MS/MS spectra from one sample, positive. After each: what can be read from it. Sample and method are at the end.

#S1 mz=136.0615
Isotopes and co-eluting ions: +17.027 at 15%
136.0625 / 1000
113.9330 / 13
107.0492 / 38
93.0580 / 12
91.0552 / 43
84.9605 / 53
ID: Best ion formula, uncertain: C5H6N5+. Elutes at 5.4 min. Collision energy 30.

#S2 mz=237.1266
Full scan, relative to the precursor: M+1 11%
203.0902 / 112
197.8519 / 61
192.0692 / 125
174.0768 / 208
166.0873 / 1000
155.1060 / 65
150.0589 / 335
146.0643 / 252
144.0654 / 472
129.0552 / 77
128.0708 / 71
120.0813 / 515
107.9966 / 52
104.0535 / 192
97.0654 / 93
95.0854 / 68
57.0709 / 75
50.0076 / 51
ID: Neutral losses: C2H7N to 192.0692, C3H9NO2 to 146.0643. Small ions: 97.0654 C6H9O+, 95.0854 C7H11+. Elutes at 5.4 min. Collision energy 30.

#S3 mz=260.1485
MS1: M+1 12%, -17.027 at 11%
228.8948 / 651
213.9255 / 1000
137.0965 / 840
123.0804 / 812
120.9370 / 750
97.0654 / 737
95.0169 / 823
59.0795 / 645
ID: Best ion formula, uncertain: C12H22NO5+. Some main peaks are unassigned, so the spectrum may be mixed. Elutes at 5.4 min. Collision energy 30.

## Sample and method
Source: Homo sapiens
Acquired on: Agilent 6545 QTOF
Genotype: control (empty vector)
Strain: MDA-MB-231
Extract: 80% methanol
Material: breast cancer cells
This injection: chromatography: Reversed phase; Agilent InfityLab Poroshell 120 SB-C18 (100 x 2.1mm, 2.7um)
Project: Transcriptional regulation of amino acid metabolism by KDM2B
